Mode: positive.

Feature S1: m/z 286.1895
{89.0595, 10} = C4H9O2+ (C7H19NO5 lost) / {113.0623, 11} / {119.0702, 11} = C5H11O3+ (C6H17NO4 lost) / {133.0834, 10} / {135.0905, 10} / {145.0863, 12} = C7H13O3+ (C4H15NO4 lost) / {151.0955, 8} = C6H15O4+ (C5H13NO3 lost) / {157.0824, 10} / {170.9584, 8} / {231.1568, 15} / {250.9393, 8} / {256.9191, 11} / {259.0443, 9} / {269.1598, 100} = C11H25O7+ (NH3 lost)
Ion C11H28NO7+, likely [M+NH4]+ of C11H24O7; structure open. This scan alone may not settle the call. Observed at 1.5 min.
Ranked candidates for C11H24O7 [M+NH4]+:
  19% 1,3-bis[2-(2-hydroxyethoxy)ethoxy]propan-2-ol, OCCOCCOCC(O)COCCOCCO
  7% OCCOCC(CO)(COCCO)COCCO
  3% COCC(O)COCC(O)COCC(O)COC
  3% COCC(CO)(CO)COCC(CO)(CO)CO
  3% OCCOCCOCCOCC(CO)(CO)CO
  65% something else

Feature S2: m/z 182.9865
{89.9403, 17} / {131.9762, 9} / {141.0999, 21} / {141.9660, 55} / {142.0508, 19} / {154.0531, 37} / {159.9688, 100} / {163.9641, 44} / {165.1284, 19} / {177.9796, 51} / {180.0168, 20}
Tentative composition C9H4NaOS+. This scan alone may not settle the call. Much of the strong signal is not assigned to this ion. Observed at 1.3 min.

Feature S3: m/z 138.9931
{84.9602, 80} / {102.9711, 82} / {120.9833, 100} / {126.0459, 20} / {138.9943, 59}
Reads as calcium adduct ion (CaCH7O5+). Observed at 1.1 min.

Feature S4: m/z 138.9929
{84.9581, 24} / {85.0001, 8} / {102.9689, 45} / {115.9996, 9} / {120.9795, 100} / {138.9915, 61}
Reads as calcium adduct ion (CaCH7O5+). Observed at 1.1 min.

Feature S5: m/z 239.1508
{89.0583, 20} = C4H9O2+ (C6H14O4 lost) / {133.0866, 30} = C6H13O3+ (C4H10O3 lost) / {151.0958, 6} = C6H15O4+ (C4H8O2 lost) / {174.9901, 5} / {177.1176, 4} / {187.9786, 8} / {193.0430, 5} / {195.1236, 4} = C8H19O5+ (C2H4O lost) / {220.0979, 3} / {221.0990, 8} / {223.1673, 6} / {229.0951, 8} / {239.1506, 100} = C10H23O6+ precursor
[M+H]+ of C10H22O6, probably pentaethylene glycol, OCCOCCOCCOCCOCCO. This scan alone may not settle the call. Observed at 1.4 min.
Ranked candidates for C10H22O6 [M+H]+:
  86% pentaethylene glycol, OCCOCCOCCOCCOCCO
  14% something else

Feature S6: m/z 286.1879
{101.0592, 16} = C5H9O2+ (C6H19NO5 lost) / {103.0772, 13} = C5H11O2+ (C6H17NO5 lost) / {157.0826, 22} / {163.0971, 13} / {191.0701, 14} / {197.0117, 5} / {229.1239, 9} / {240.9337, 17} / {249.2267, 8} / {262.9268, 13} / {269.1227, 3} / {269.1588, 100} = C11H25O7+ (NH3 lost) / {270.1648, 11} / {271.1637, 7}
Ion C11H28NO7+, likely [M+NH4]+ of C11H24O7; structure open. This scan alone may not settle the call. Observed at 1.3 min.
Ranked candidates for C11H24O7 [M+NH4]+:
  11% 2-[2-[2,3-bis(2-hydroxyethoxy)propoxy]ethoxy]ethanol, OCCOCCOCC(COCCO)OCCO
  11% 1,3-bis[2-(2-hydroxyethoxy)ethoxy]propan-2-ol, OCCOCCOCC(O)COCCOCCO
  6% OCCOCC(CO)(COCCO)COCCO
  5% COCC(CO)(CO)COCC(CO)(CO)CO
  67% something else

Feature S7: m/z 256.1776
{133.0862, 16} = C6H13O3+ (C4H13NO3 lost) / {177.1142, 7} = C8H17O4+ (C2H9NO2 lost) / {197.0973, 8} / {200.9208, 3} / {208.9340, 2} / {219.0204, 6} / {231.9534, 4} / {235.9588, 4} / {236.9488, 23} / {239.1512, 100} = C10H23O6+ (NH3 lost) / {239.7939, 2} / {240.1536, 9} / {241.1616, 6} / {248.9663, 4}
[M+NH4]+ of C10H22O6, probably pentaethylene glycol, OCCOCCOCCOCCOCCO. This scan alone may not settle the call. Observed at 1.3 min.
Ranked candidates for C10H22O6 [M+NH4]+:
  81% pentaethylene glycol, OCCOCCOCCOCCOCCO
  19% something else

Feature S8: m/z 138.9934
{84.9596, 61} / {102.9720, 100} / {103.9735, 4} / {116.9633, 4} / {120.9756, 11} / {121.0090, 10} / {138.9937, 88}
Reads as calcium adduct ion (CaCH7O5+). Observed at 1.6 min.

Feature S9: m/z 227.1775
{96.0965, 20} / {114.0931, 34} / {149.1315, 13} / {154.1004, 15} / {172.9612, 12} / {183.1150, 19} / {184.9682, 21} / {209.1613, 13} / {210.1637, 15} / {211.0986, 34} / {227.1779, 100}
Ion formula C12H23N2O2+; adduct and structure open. This scan alone may not settle the call. Observed at 1.3 min.

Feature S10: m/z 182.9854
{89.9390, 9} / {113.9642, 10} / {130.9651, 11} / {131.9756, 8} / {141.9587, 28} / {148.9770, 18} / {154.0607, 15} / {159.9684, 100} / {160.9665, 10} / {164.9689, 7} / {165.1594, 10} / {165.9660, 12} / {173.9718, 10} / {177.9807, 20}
Reads as inorganic or metal-containing ion. Observed at 1.5 min.

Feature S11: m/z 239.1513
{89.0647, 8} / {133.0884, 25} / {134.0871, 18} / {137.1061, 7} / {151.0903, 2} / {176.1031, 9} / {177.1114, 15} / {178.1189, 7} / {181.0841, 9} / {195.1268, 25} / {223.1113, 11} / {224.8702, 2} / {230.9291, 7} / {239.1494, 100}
Ion formula C10H23O6+; adduct and structure open. This scan alone may not settle the call. Observed at 1.3 min.

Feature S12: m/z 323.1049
{187.0304, 10} / {189.0435, 13} / {195.9162, 8} / {207.0443, 9} / {208.0556, 9} / {239.9339, 9} / {249.2168, 9} / {251.0791, 14} = C15H11N2O2+ (C3H4O2 lost) / {263.0435, 8} / {277.0337, 7} / {277.0959, 100} = C17H13N2O2+ (CH2O2 lost) / {278.0993, 15} / {295.1106, 19} = C17H15N2O3+ (CO lost) / {297.1030, 8}
Tentative composition C18H15N2O4+. This scan alone may not settle the call. Observed at 1.4 min.
Ranked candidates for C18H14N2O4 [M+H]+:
  12% CC(C(=O)O)N1C(=O)c2ccccc2N2C(=O)c3ccccc3C21 (in silico)
  88% something else

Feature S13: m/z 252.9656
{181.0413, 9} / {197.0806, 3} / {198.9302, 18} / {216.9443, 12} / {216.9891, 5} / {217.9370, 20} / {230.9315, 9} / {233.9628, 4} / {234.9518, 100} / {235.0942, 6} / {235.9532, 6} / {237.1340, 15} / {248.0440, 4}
Reads as inorganic or metal-containing ion. Observed at 1.1 min.

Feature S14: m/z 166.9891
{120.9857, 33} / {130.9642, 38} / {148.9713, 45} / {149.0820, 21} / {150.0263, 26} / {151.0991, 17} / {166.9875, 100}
Reads as inorganic or metal-containing ion. Observed at 1.1 min.

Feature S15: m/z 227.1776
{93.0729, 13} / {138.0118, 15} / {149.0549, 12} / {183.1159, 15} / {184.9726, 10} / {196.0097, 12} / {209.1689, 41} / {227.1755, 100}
Tentative composition C12H23N2O2+. This scan alone may not settle the call. Observed at 1.3 min.

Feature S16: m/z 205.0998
{121.0127, 3} / {145.0711, 3} / {146.0597, 19} = C9H8NO+ (C2H5NO lost) / {147.0634, 6} / {158.9875, 4} / {159.9717, 3} / {160.0779, 3} / {170.0715, 2} / {181.9456, 3} / {185.9271, 2} / {186.9602, 2} / {188.0709, 100} = C11H10NO2+ (NH3 lost) / {189.0749, 3} / {205.0967, 25} = C11H13N2O2+ precursor
Tentatively Tryptophan, NC(Cc1c[nH]c2ccccc12)C(=O)O (C11H12N2O2, [M+H]+). This scan alone may not settle the call. Observed at 1.1 min.
Ranked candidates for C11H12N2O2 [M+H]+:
  69% Tryptophan, NC(Cc1c[nH]c2ccccc12)C(=O)O
  31% something else

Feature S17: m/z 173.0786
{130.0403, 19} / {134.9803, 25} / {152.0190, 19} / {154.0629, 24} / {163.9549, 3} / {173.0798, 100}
Tentative composition C6H14NaO4+. This ion alone may not settle the call. Observed at 1.2 min.

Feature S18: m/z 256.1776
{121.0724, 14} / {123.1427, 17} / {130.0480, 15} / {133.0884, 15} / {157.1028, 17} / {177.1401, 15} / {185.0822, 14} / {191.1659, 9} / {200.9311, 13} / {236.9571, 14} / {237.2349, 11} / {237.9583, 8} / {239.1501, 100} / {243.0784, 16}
Ion formula C10H26NO6+; adduct and structure open. This scan alone may not settle the call. Observed at 1.3 min.

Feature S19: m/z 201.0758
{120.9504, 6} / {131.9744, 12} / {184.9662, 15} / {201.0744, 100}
Reads as inorganic or metal-containing ion. This scan alone may not settle the call. Observed at 1.5 min.

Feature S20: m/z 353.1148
{101.0592, 4} = C5H9O2+ / {211.0470, 5} / {219.0532, 14} / {220.0552, 4} / {234.9278, 4} / {237.1312, 5} / {263.0843, 10} = C16H11N2O2+ (C3H6O3 lost) / {264.0903, 8} / {281.0871, 3} / {294.8876, 4} / {307.1083, 100} = C18H15N2O3+ (CH2O2 lost) / {308.1118, 6} / {311.9052, 5} / {340.9138, 4}
Tentative composition C19H17N2O5+. This scan alone may not settle the call. Observed at 1.6 min.

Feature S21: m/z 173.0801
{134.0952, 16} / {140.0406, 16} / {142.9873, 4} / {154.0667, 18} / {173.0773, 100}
Tentative composition C6H14NaO4+. This ion alone may not settle the call. Observed at 1.2 min.

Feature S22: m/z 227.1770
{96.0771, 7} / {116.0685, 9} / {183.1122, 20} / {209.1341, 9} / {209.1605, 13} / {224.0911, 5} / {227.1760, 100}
Tentative composition C12H23N2O2+. This scan alone may not settle the call. Observed at 1.2 min.

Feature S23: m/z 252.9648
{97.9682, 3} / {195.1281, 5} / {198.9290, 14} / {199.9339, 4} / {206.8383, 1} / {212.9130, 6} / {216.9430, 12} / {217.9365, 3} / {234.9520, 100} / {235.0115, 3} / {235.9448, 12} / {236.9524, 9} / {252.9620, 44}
Reads as inorganic or metal-containing ion. Observed at 1.5 min.

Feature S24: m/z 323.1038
{189.0454, 31} / {203.0636, 7} / {207.0533, 17} / {233.0685, 26} / {251.0847, 27} = C15H11N2O2+ (C3H4O2 lost) / {277.0954, 100} = C17H13N2O2+ (CH2O2 lost) / {278.1000, 10} / {279.1122, 6} = C17H15N2O2+ (CO2 lost) / {294.9305, 8} / {295.1104, 27} = C17H15N2O3+ (CO lost) / {296.1026, 9} / {303.1808, 6} / {321.2004, 6} / {323.1046, 25} = C18H15N2O4+ precursor
Tentative composition C18H15N2O4+. This scan alone may not settle the call. Observed at 1.4 min.
Ranked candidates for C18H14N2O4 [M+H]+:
  12% CC(C(=O)O)N1C(=O)c2ccccc2N2C(=O)c3ccccc3C21 (in silico)
  88% something else

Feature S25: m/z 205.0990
{101.0594, 4} = C5H9O2+ (C6H4N2 lost) / {110.0387, 7} / {130.0690, 6} / {146.0619, 22} = C9H8NO+ (C2H5NO lost) / {146.0892, 5} / {159.0913, 8} = C10H11N2+ (CH2O2 lost) / {159.1629, 4} / {160.0977, 4} / {176.9796, 5} / {188.0713, 100} = C11H10NO2+ (NH3 lost) / {188.9716, 7} / {189.0776, 7} / {195.0845, 4} / {205.0965, 18} = C11H13N2O2+ precursor
Tentatively Tryptophan, NC(Cc1c[nH]c2ccccc12)C(=O)O (C11H12N2O2, [M+H]+). This scan alone may not settle the call. Observed at 1.1 min.
Ranked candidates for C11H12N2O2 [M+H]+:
  69% Tryptophan, NC(Cc1c[nH]c2ccccc12)C(=O)O
  31% something else

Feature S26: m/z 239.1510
{89.0600, 67} = C4H9O2+ (C6H14O4 lost) / {109.1005, 11} = C8H13+ (C2H10O6 lost) / {133.0867, 54} = C6H13O3+ (C4H10O3 lost) / {136.1269, 4} / {156.9945, 14} / {177.1105, 42} = C8H17O4+ (C2H6O2 lost) / {195.1220, 7} = C8H19O5+ (C2H4O lost) / {196.9448, 6} / {208.0564, 12} / {220.1425, 10} / {220.2428, 10} / {237.0667, 9} / {239.1488, 100} = C10H23O6+ precursor
[M+H]+ of C10H22O6, probably pentaethylene glycol, OCCOCCOCCOCCOCCO. Likely class: Organooxygen compounds. Observed at 1.4 min.
Ranked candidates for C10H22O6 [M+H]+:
  88% pentaethylene glycol, OCCOCCOCCOCCOCCO
  12% something else

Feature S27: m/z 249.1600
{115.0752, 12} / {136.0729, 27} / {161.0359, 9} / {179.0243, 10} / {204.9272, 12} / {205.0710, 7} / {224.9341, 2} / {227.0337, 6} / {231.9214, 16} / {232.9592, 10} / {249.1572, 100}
Tentative composition C12H22N2NaO2+. This scan alone may not settle the call. Observed at 1.5 min.

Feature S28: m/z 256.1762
{123.0822, 8} = C8H11O+ (C2H15NO5 lost) / {139.1493, 14} / {181.1545, 4} / {185.1591, 9} / {200.9717, 10} / {218.9387, 10} / {231.9282, 10} / {234.9519, 10} / {235.9514, 12} / {236.9527, 20} / {239.1478, 100} = C10H23O6+ (NH3 lost) / {240.1497, 27} / {241.0597, 6} / {252.9569, 9}
[M+NH4]+ of C10H22O6, probably pentaethylene glycol, OCCOCCOCCOCCOCCO. This scan alone may not settle the call. Observed at 1.3 min.
Ranked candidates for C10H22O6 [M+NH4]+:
  82% pentaethylene glycol, OCCOCCOCCOCCOCCO
  18% something else

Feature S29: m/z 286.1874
{89.0592, 14} = C4H9O2+ (C7H19NO5 lost) / {89.0757, 9} / {133.0869, 17} = C6H13O3+ (C5H15NO4 lost) / {145.0797, 17} / {151.0977, 15} = C6H15O4+ (C5H13NO3 lost) / {181.1077, 9} = C7H17O5+ (C4H11NO2 lost) / {231.9307, 8} / {241.0051, 13} / {245.9244, 10} / {267.1420, 11} / {269.1613, 100} = C11H25O7+ (NH3 lost) / {270.0993, 3} / {270.1661, 25} / {271.0817, 3}
Ion C11H28NO7+, likely [M+NH4]+ of C11H24O7; structure open. This scan alone may not settle the call. Observed at 1.5 min.
Ranked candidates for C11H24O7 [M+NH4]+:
  12% 2-[2-[2,3-bis(2-hydroxyethoxy)propoxy]ethoxy]ethanol, OCCOCCOCC(COCCO)OCCO
  12% 1,3-bis[2-(2-hydroxyethoxy)ethoxy]propan-2-ol, OCCOCCOCC(O)COCCOCCO
  6% OCCOCC(CO)(COCCO)COCCO
  6% COCC(CO)(CO)COCC(CO)(CO)CO
  64% something else

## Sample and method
Organism or sample type: Homo sapiens
Instrument: maXis
Study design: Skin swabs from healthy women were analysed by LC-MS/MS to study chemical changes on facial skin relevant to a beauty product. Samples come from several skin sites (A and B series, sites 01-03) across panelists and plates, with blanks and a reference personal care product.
This injection: method: C18 reverse phase, ESI positive, maXis; extract: ethanol-water 1:1; clinical group: healthy; material: facial skin swab
Project: Shiseido skin samples
Keywords: skin, beauty products
Repository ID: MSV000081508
